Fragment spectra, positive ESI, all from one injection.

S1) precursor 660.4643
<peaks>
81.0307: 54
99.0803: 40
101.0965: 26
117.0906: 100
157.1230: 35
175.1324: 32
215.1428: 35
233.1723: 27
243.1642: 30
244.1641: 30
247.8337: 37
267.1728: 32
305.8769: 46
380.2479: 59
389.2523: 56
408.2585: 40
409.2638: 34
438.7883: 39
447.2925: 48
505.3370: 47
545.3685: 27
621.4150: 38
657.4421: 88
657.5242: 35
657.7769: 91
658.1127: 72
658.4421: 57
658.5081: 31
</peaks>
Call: Small ions: 157.1230 C9H17O2+, 101.0965 C6H13O+. Formula: undetermined. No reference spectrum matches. RT = 597 s

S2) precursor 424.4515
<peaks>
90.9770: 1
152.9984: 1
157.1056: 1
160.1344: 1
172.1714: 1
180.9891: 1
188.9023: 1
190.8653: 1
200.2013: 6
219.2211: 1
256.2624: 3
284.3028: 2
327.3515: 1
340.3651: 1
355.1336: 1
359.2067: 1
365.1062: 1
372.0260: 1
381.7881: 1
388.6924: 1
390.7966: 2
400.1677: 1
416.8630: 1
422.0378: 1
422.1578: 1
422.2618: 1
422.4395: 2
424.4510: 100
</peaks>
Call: Best ion formula, uncertain: C28H58NO+. RT = 595 s

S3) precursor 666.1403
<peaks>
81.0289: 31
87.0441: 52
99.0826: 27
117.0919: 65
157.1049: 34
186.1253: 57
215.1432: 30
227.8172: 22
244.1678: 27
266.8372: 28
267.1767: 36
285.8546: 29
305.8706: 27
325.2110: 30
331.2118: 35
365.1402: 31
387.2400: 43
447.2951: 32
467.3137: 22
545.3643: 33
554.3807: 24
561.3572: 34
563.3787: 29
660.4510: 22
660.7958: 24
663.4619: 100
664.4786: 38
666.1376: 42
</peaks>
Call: Reads as inorganic or metal-containing ion. This scan alone may not settle the call. RT = 594 s

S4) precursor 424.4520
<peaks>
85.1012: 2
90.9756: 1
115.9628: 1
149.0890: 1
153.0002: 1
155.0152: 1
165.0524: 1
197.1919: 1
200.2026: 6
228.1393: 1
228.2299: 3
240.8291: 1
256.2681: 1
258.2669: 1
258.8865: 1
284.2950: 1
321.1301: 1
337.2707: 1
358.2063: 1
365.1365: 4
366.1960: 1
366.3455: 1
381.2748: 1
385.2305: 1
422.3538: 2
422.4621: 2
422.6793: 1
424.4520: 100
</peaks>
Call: Best ion formula, uncertain: C28H58NO+. This scan alone may not settle the call. RT = 595 s

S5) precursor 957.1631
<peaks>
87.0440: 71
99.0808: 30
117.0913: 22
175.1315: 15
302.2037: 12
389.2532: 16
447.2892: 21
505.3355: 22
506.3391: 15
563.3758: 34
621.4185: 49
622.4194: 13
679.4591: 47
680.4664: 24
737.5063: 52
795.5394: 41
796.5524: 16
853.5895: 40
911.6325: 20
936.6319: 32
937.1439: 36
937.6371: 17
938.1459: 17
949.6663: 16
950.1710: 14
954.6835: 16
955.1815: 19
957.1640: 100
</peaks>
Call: Small ions: 117.0913 C6H13O2+, 99.0808 C6H11O+, 87.0440 C4H7O2+. Formula: undetermined. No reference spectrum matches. RT = 589 s

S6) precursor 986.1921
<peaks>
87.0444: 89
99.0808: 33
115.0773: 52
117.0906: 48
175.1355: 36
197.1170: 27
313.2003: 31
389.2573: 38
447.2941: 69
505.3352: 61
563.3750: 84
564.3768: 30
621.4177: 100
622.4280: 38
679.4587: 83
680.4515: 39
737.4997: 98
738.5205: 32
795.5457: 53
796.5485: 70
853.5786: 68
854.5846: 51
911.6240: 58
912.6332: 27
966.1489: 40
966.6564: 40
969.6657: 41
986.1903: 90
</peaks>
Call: Small ions: 99.0808 C6H11O+, 87.0444 C4H7O2+. Formula: undetermined. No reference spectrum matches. RT = 599 s

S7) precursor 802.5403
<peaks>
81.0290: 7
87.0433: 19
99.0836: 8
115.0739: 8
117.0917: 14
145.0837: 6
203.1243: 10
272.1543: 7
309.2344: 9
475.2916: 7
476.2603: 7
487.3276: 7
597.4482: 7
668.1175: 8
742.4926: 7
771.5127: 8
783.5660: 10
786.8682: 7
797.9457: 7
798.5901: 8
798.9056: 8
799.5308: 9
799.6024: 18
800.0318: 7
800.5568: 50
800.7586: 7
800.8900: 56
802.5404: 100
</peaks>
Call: Small ions: 117.0917 C6H13O2+, 87.0433 C4H7O2+. Formula: undetermined. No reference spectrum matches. RT = 603 s

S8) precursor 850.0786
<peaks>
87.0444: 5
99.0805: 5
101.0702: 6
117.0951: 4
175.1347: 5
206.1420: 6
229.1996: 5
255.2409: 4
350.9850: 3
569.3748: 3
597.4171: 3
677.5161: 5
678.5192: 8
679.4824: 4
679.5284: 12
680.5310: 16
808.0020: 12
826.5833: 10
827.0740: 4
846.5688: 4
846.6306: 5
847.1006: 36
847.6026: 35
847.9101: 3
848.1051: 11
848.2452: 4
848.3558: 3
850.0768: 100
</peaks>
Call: Small ions: 101.0702 C4H9N2O+, 99.0805 C6H11O+, 87.0444 C4H7O2+. Formula: undetermined. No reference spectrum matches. RT = 588 s

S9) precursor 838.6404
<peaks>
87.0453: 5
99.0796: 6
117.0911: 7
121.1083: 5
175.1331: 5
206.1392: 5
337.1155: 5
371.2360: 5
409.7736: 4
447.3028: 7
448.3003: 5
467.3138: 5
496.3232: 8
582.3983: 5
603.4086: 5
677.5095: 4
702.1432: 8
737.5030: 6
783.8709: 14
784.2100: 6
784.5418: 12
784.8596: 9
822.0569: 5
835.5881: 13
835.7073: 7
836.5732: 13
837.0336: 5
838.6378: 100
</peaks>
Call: Best ion formula, uncertain: C46H89NNaO10+. This ion alone may not settle the call. RT = 593 s

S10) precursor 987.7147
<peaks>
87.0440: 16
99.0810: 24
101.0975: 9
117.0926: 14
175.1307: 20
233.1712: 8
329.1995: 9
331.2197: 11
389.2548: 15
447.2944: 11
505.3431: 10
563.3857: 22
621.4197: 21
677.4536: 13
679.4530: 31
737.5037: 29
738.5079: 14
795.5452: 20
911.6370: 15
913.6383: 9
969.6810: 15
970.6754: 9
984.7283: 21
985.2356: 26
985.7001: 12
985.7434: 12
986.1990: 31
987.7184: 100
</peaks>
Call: Small ions: 99.0810 C6H11O+, 87.0440 C4H7O2+. Formula: undetermined. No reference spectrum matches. RT = 596 s

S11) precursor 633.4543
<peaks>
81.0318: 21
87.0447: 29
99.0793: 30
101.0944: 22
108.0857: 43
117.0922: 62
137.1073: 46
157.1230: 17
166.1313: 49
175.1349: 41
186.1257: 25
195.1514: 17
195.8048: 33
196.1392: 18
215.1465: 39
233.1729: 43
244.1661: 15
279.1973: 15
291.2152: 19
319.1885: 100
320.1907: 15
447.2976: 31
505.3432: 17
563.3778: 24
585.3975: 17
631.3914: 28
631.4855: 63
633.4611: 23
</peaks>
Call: Small ions: 157.1230 C9H17O2+, 137.1073 C8H13N2+, 87.0447 C4H7O2+. Formula: undetermined. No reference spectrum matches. RT = 586 s

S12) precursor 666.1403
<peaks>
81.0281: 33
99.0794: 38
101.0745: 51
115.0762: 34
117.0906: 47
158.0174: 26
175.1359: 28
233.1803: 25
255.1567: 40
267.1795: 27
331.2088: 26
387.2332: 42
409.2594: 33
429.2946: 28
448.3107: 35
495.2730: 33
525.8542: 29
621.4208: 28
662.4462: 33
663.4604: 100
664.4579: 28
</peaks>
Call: Reads as inorganic or metal-containing ion. This scan alone may not settle the call. RT = 593 s

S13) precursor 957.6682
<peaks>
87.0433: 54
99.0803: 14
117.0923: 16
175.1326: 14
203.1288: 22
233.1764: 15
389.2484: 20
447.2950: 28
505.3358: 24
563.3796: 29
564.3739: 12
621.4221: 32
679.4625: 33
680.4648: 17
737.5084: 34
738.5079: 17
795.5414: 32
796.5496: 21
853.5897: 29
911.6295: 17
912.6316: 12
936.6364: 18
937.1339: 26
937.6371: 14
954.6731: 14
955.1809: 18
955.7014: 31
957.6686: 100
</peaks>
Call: Precursor loses C2H6O to 911.6295. Small ions: 87.0433 C4H7O2+. Formula: undetermined. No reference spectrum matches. RT = 590 s

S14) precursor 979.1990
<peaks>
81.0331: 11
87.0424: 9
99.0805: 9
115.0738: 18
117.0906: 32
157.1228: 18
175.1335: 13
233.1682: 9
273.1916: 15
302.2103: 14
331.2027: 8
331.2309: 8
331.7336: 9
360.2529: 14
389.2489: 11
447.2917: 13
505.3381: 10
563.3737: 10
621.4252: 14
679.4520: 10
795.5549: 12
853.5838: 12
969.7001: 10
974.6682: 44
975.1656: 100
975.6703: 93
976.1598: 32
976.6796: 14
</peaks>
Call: Small ions: 157.1228 C9H17O2+, 99.0805 C6H11O+. Formula: undetermined. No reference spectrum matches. RT = 597 s

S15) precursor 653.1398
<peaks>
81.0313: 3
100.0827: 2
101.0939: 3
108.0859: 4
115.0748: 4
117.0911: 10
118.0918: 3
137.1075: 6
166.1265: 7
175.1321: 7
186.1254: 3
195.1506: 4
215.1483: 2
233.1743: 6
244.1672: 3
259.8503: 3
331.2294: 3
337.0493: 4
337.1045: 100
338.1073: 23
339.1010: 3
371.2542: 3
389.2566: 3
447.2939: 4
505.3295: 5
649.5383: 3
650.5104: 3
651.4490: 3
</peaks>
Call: Small ions: 137.1075 C8H13N2+, 117.0911 C6H13O2+. Formula: undetermined. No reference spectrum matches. RT = 603 s

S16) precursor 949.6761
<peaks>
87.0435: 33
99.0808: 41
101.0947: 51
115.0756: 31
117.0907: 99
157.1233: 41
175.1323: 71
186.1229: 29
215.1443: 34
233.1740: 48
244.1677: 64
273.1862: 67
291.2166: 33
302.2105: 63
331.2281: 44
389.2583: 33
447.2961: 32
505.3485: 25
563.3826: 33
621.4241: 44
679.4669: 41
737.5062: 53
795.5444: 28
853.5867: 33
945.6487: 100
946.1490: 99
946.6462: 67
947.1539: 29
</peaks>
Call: Small ions: 115.0756 C6H11O2+, 99.0808 C6H11O+, 87.0435 C4H7O2+. Formula: undetermined. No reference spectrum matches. RT = 586 s

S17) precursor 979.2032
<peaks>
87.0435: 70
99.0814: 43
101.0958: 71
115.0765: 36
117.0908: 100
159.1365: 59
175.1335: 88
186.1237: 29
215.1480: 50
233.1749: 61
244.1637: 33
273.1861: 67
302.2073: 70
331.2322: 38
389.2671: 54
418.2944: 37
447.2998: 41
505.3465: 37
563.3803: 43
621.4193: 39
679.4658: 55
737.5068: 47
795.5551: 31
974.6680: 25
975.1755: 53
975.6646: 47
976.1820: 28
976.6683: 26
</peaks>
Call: Small ions: 99.0814 C6H11O+, 87.0435 C4H7O2+. Formula: undetermined. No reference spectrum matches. RT = 601 s

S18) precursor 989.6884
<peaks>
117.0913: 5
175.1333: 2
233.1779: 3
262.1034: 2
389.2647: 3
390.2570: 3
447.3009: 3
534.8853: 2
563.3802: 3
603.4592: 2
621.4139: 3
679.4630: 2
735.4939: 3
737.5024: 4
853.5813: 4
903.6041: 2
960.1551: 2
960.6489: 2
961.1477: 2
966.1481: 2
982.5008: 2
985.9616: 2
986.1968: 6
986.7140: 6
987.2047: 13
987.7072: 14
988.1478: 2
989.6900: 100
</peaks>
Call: Small ions: 117.0913 C6H13O2+. Formula: undetermined. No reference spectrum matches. RT = 594 s

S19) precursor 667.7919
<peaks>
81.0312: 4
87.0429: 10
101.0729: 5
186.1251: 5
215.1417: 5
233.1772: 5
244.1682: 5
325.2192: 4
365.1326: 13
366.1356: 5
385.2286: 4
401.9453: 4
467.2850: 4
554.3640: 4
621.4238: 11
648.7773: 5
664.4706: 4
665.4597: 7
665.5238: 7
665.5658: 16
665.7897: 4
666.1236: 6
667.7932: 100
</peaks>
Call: Reads as inorganic or metal-containing ion. This scan alone may not settle the call. RT = 592 s

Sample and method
Species: Homo sapiens
Acquired on: maXis
Study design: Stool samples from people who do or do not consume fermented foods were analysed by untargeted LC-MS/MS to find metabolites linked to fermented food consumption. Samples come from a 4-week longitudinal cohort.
Run details: material: feces
Data set: Danone fermentation study
